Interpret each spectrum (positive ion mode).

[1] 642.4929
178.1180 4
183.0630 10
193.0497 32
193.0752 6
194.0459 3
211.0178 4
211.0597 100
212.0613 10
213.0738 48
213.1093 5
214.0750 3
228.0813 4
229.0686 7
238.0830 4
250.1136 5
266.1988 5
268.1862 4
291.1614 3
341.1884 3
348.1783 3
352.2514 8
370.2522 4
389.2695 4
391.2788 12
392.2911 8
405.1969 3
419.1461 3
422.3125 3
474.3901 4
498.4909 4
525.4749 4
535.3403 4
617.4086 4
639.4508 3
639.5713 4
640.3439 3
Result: Best ion formula, uncertain: C36H68NO8+. Another ion of the same compound would help confirm this. Confidence 0.69. Observed at 623 s.
Peak assignments: m/z 193.0497 C10H9O4+; m/z 211.0597 C10H11O5+

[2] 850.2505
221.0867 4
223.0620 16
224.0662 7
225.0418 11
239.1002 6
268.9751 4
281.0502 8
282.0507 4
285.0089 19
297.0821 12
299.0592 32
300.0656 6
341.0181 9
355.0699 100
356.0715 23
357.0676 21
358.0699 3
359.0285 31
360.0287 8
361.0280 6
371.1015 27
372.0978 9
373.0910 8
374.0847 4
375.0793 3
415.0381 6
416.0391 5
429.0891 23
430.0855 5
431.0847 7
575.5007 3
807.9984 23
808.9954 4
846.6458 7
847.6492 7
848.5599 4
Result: Reads as siloxane background ion. Confidence 0.95. Observed at 627 s.

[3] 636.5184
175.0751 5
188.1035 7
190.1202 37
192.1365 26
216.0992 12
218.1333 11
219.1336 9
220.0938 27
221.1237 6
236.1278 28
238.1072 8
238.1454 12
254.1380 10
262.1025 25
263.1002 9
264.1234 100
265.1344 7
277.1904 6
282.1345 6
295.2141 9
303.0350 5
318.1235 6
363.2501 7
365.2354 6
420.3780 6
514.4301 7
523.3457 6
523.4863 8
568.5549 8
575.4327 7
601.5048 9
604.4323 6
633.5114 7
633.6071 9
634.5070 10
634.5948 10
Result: Best ion formula, uncertain: C38H70NO6+. Confidence 0.57. Observed at 629 s.
Peak assignments: m/z 175.0751 C11H11O2+; m/z 236.1278 C13H18NO3+; m/z 238.1072 C12H16NO4+; m/z 254.1380 C13H20NO4+; m/z 264.1234 C14H18NO4+; m/z 282.1345 C14H20NO5+; m/z 523.4863 C37H63O+ loss of CH7NO5

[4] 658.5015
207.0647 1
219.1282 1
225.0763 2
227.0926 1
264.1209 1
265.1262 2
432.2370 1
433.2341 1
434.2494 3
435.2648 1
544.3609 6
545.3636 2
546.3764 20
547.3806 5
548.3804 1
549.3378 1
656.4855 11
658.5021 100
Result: Best ion formula, uncertain: C38H69NNaO6+. Another ion of the same compound would help confirm this. Confidence 0.76. Observed at 630 s.
Peak assignments: m/z 225.0763 C11H13O5+; m/z 264.1209 C12H19NNaO4+; m/z 434.2494 C22H37NNaO6+; m/z 544.3609 C30H51NNaO6+ loss of C8H18; m/z 546.3764 C30H53NNaO6+ loss of C8H16; m/z 658.5021 C38H69NNaO6+ precursor

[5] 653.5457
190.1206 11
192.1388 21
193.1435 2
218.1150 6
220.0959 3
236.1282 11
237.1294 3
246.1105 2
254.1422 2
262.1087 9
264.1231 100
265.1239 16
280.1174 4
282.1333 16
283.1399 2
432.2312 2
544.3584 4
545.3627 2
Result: Best ion formula, uncertain: C38H73N2O6+. Another ion of the same compound would help confirm this. Confidence 0.72. Observed at 630 s.
Peak assignments: m/z 192.1388 C12H18NO+; m/z 236.1282 C13H18NO3+; m/z 264.1231 C14H18NO4+; m/z 280.1174 C14H18NO5+; m/z 282.1333 C14H20NO5+

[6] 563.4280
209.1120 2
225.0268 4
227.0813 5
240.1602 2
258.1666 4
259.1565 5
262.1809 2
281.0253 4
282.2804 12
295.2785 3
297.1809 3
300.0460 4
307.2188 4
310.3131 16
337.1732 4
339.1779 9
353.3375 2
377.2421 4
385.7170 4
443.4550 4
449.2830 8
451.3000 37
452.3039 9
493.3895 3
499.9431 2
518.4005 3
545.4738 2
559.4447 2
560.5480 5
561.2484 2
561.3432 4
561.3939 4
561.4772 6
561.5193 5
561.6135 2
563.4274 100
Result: Best ion formula, uncertain: C32H60NaO6+. Observed at 630 s.

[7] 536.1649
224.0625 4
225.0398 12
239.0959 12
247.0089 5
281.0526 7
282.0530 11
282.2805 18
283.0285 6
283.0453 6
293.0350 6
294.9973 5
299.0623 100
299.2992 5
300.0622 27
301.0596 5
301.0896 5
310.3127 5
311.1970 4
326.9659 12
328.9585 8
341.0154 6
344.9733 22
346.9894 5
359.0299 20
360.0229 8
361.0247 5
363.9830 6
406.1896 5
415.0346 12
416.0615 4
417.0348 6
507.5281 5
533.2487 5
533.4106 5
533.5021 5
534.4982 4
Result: Reads as siloxane background ion. Confidence 0.95. Observed at 635 s.

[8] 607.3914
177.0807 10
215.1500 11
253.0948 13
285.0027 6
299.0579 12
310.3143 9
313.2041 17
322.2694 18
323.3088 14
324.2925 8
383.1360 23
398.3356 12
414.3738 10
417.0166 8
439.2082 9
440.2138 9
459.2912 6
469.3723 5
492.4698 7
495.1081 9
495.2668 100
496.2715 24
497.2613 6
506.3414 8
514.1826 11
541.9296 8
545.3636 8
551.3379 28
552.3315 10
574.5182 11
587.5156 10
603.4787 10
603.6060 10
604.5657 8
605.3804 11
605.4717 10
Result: Best ion formula, uncertain: C38H56O4P+. This scan alone may not settle the call. Observed at 637 s.

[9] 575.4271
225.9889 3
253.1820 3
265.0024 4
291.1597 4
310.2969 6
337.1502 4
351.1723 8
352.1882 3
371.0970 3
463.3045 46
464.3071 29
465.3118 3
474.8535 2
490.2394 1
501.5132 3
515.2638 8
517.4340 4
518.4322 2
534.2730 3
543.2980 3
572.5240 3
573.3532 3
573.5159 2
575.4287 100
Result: Best ion formula, uncertain: C33H60NaO6+. This scan alone may not settle the call. Observed at 639 s.

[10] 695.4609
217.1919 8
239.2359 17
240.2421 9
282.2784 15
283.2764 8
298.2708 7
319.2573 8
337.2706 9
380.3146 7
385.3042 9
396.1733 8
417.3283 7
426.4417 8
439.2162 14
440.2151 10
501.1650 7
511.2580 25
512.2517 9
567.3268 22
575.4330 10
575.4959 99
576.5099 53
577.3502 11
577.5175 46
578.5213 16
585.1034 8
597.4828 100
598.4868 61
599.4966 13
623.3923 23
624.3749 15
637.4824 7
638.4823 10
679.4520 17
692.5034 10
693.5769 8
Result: Ion C37H69NaO8P+, likely [M+Na]+ of C37H69O8P; structure open. Observed at 640 s.

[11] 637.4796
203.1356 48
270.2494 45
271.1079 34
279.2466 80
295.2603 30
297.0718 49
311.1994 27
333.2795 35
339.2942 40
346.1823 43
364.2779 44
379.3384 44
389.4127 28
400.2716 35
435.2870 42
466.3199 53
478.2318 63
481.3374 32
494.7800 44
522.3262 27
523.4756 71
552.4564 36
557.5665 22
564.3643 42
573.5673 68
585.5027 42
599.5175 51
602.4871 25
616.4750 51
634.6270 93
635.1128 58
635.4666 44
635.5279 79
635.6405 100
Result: Best ion formula, uncertain: C39H66NaO5+. Another ion of the same compound would help confirm this. Some main peaks are unassigned, so the spectrum may be mixed. Observed at 641 s.

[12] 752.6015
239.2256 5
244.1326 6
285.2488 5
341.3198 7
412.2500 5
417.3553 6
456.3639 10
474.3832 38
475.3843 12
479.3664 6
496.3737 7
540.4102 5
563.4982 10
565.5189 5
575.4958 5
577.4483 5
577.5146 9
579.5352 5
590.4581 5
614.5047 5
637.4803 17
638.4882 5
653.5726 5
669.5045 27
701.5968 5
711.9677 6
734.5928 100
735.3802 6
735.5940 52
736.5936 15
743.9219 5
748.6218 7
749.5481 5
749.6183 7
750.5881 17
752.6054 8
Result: Best ion formula, uncertain: C44H82NO8+. Observed at 641 s.

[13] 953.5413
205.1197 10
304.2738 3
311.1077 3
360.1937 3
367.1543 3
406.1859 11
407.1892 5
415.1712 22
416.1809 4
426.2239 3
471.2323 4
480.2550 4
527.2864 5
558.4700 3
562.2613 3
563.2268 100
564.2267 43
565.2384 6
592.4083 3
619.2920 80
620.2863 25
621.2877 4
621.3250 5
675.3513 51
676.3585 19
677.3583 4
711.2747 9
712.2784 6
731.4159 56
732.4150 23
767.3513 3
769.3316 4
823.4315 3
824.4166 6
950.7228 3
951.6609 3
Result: Best ion formula, uncertain: C56H74N4NaO8+. Another ion of the same compound would help confirm this. Confidence 0.54. Observed at 645 s.
Peak assignments: m/z 205.1197 C11H18NaO2+; m/z 406.1859 C21H28NO7+; m/z 415.1712 C21H28NaO7+; m/z 471.2323 C34H31O2+; m/z 564.2267 C35H31N3NaO3+; m/z 565.2384 C39H33O4+; m/z 620.2863 C39H39N3NaO3+; m/z 732.4150 C47H55N3NaO3+

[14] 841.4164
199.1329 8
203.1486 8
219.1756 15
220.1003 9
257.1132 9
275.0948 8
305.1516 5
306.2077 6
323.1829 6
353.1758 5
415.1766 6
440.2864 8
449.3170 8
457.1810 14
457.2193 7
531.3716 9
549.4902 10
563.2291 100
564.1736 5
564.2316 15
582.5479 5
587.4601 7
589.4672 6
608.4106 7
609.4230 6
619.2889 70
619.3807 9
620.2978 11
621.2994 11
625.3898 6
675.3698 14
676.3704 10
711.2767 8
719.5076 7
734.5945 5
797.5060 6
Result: Tentatively CC(C)(C)c1cc(CCC(=O)OCC(COC(=O)CCc2ccc(O)cc2)(COC(=O)CCc2ccc(O)cc2)COC(=O)CCc2ccc(O)cc2)cc(C(C)(C)C)c1O (C49H60O12, [M+H]+). This scan alone may not settle the call. Confidence 0.59. Observed at 646 s.
Possible structures for C49H60O12 [M+H]+ (probability): CC(C)(C)c1cc(CCC(=O)OCC(COC(=O)CCc2ccc(O)cc2)(COC(=O)CCc2ccc(O)cc2)COC(=O)CCc2ccc(O)cc2)cc(C(C)(C)C)c1O (0.59); not listed (0.41)
Peak assignments: m/z 199.1329 C11H19O3+; m/z 353.1758 C22H25O4+; m/z 415.1766 C23H27O7+; m/z 457.1810 C32H25O3+; m/z 563.2291 C32H35O9+; m/z 619.2889 C36H43O9+; m/z 620.2978 C36H44O9+•; m/z 625.3898 C41H53O5+; m/z 675.3698 C44H51O6+ loss of C5H10O6; m/z 711.2767 C41H43O11+ loss of C8H18O

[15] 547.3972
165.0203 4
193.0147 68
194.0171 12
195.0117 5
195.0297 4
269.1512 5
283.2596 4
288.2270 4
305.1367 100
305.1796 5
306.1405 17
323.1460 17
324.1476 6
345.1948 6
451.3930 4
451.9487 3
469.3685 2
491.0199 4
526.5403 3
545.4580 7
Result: Composition C33H55O6+; not identified further. This scan alone may not settle the call. Observed at 649 s.

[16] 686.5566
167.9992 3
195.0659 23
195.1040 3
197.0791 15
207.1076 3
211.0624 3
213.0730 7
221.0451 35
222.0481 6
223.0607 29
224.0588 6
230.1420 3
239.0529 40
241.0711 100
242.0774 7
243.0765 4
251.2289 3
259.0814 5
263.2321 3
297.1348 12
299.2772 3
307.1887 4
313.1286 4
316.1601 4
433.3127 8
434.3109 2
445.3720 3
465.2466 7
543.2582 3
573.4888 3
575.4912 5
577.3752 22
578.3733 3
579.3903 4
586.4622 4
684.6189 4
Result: Best ion formula, uncertain: C39H76NO8+. This scan alone may not settle the call. Confidence 0.78. Observed at 659 s.
Peak assignments: m/z 195.0659 C10H11O4+; m/z 221.0451 C11H9O5+; m/z 223.0607 C11H11O5+; m/z 241.0711 C11H13O6+; m/z 259.0814 C11H15O7+; m/z 307.1887 C18H27O4+

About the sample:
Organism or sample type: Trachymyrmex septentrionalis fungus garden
Mass spectrometer: maXis
Extract: dichloromethane/methanol
Method: C18 reversed phase, ESI, maXis Q-TOF
Material: fungus garden
Project: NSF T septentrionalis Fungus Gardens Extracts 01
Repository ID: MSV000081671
